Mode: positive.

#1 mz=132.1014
(55.020, 0.046) / (55.936, 0.043) / (56.964, 0.048) / (58.066, 1.000) [C3H8N+] / (59.072, 0.240) / (60.079, 0.158) / (61.011, 0.059)
The ion is C6H14NO2+. A better scan would help confirm this. (p = 0.98). RT 0.1 min.
Candidates, with the chance of each: Alanine betaine, CC(C(=O)[O-])[N+](C)(C)C as [M+H]+: 26% | (2-methoxy-2-oxoethyl)-trimethylazanium, COC(=O)C[N+](C)(C)C as [M]+: 5% | Beta-alanine betaine, C[N+](C)(C)CCC(=O)[O-] as [M+H]+: 4% | (3-hydroxy-2-oxopropyl)-trimethylazanium, C[N+](C)(C)CC(=O)CO as [M]+: 3% | not listed: 62%

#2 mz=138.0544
(51.022, 0.304) [C4H3+] / (51.942, 0.053) / (52.016, 0.164) / (52.030, 0.783) / (53.025, 0.082) / (53.038, 0.604) [C4H5+] / (55.041, 0.521) / (55.934, 1.000) / (56.943, 0.076) / (58.929, 0.049) / (60.985, 0.473) / (61.009, 0.105) / (62.980, 0.078) / (65.038, 0.337) [C5H5+] / (66.032, 0.250) / (66.042, 0.169) / (67.039, 0.082) / (67.053, 0.234) [C5H7+] / (67.934, 0.078) / (71.059, 0.090) / (72.936, 0.172) / (74.935, 0.125) / (77.023, 0.190) / (77.037, 0.093) / (77.932, 0.140) / (78.033, 0.462) [C5H4N+] / (79.040, 0.510) / (81.052, 0.224) / (81.937, 0.213) / (82.935, 0.232) / (92.049, 0.729) [C6H6N+] / (93.058, 0.240) / (94.064, 0.199) [C6H8N+] / (122.926, 0.050) / (122.944, 0.078)
The ion is C7H8NO2+. Class: Pyridines and derivatives. (p = 1.00). RT 0.1 min.

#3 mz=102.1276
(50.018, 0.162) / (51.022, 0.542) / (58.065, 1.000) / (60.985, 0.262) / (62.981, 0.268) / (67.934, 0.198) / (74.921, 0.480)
Likely formula C6H15N ([M+H]+, ion C6H16N+). RT 0.2 min.

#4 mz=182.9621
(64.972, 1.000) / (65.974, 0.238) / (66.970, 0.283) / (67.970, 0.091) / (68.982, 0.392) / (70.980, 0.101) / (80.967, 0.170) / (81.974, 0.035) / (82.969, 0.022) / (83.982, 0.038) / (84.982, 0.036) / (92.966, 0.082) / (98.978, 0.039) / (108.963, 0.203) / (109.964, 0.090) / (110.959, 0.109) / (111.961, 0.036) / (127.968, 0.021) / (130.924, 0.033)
Reads as inorganic or metal-containing ion. (p = 0.80). RT 0.2 min.

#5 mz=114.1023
(51.938, 0.088) / (53.039, 0.047) [C4H5+] / (55.029, 1.000) [C2H3N2+] / (55.054, 0.242) [C4H7+] / (56.025, 0.031) / (57.934, 0.164) / (58.067, 0.319) / (58.959, 0.050) / (72.080, 0.126) [C4H10N+] / (97.075, 0.037)
Likely formula C5H11N3 ([M+H]+, ion C5H12N3+). Class: Organonitrogen compounds. (p = 0.86). RT 0.3 min.
Candidates for C5H11N3 [M+H]+, with the chance of each: N#CNCCCCN (in silico): 11% | pyrrolidine-1-carboximidamide, N=C(N)N1CCCC1: 10% | not listed: 79%

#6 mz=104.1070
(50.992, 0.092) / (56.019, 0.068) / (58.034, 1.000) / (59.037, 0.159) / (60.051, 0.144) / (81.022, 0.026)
The ion is C5H14NO+. A better scan would help confirm this. Much of the strong signal is not assigned to this ion. RT 0.3 min.

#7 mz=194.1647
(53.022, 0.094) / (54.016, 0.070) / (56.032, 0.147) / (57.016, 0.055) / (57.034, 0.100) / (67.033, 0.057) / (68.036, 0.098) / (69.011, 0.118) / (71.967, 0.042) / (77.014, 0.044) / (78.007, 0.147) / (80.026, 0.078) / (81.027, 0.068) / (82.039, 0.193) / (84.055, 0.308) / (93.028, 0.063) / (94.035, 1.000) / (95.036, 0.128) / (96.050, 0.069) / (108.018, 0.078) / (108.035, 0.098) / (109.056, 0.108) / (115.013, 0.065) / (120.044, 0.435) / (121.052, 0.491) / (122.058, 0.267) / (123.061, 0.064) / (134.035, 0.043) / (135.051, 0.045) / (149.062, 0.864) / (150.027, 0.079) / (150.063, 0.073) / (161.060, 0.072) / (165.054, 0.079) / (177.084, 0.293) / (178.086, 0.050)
Tentative composition C11H20N3+. A better scan would help confirm this. Much of the strong signal is not assigned to this ion. RT 0.3 min.

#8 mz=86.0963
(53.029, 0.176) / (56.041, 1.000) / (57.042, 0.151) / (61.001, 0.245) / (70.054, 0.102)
Tentative composition C5H12N+. Much of the strong signal is not assigned to this ion. RT 0.4 min.

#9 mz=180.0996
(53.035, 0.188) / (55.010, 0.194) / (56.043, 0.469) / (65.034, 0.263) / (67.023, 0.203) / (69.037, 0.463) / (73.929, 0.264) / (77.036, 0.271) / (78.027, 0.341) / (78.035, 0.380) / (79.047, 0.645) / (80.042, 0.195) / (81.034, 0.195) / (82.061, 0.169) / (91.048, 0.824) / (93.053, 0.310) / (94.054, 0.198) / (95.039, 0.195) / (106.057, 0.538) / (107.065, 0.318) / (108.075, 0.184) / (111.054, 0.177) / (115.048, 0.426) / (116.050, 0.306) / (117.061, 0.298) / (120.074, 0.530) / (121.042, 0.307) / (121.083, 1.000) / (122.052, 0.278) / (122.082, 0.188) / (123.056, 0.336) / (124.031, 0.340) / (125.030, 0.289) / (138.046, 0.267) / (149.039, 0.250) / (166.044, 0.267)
The ion is C10H14NO2+. A better scan would help confirm this. Much of the strong signal is not assigned to this ion. RT 0.4 min.

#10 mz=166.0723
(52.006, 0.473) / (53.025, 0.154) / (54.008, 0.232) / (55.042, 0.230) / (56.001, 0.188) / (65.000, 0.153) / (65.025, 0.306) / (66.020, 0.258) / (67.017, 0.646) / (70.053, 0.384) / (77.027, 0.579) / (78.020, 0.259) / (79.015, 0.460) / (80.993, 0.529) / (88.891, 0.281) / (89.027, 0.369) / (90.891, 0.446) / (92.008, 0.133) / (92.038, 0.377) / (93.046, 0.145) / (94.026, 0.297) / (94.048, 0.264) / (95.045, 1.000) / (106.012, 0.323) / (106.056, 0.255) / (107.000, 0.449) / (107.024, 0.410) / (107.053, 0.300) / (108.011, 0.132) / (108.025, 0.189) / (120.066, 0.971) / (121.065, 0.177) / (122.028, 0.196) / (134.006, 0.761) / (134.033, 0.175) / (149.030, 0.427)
Tentative composition C6H8N5O+. A better scan would help confirm this. RT 0.4 min.

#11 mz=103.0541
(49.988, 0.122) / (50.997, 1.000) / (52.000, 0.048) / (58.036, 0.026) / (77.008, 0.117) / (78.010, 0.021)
Tentative composition C8H7+. A better scan would help confirm this. Much of the strong signal is not assigned to this ion. RT 0.5 min.

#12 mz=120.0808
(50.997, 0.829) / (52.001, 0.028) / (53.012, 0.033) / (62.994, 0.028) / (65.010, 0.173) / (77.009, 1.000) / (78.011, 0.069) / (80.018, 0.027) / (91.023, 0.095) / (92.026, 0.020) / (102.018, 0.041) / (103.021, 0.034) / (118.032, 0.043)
The ion is C8H10N+. A better scan would help confirm this. Much of the strong signal is not assigned to this ion. RT 0.5 min.

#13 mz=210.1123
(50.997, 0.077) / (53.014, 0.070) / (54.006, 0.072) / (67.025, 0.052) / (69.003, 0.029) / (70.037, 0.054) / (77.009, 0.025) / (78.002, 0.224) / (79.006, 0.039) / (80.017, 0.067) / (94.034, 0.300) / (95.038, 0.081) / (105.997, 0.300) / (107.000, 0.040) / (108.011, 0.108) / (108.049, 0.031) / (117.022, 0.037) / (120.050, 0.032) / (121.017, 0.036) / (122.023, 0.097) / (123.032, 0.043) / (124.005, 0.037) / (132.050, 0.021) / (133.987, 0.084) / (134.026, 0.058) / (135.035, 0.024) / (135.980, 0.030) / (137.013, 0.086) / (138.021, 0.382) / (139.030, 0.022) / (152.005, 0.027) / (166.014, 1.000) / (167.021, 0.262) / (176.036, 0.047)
Tentative composition C11H16NO3+. A better scan would help confirm this. Much of the strong signal is not assigned to this ion. RT 0.5 min.

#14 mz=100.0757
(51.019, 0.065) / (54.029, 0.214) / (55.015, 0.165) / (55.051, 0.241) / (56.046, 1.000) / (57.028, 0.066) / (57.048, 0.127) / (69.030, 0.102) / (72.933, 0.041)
The ion is C5H10NO+. Much of the strong signal is not assigned to this ion. RT 0.6 min.

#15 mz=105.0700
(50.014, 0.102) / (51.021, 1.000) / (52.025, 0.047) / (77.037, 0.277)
The ion is C8H9+. A better scan would help confirm this. Much of the strong signal is not assigned to this ion. RT 0.6 min.

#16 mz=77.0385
(50.016, 0.646) / (51.024, 1.000) [C4H3+] / (52.026, 0.057) / (53.038, 0.062) / (62.992, 0.033) / (63.023, 0.049) [C5H3+] / (63.998, 0.165) / (75.023, 0.053) / (77.039, 0.123) [precursor]
Tentative composition C6H5+. A better scan would help confirm this. (p = 0.89). RT 0.6 min.

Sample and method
Organism listed for the study: Marine sponges, algae and tunicates
Study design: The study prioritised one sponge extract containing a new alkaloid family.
Run details: material: marine sponge n-BuOH extract; method: UPLC-QTOF MS/MS, Agilent 6545; extract: n-BuOH partition of EtOH extract
Study: Marine Specimens Lab
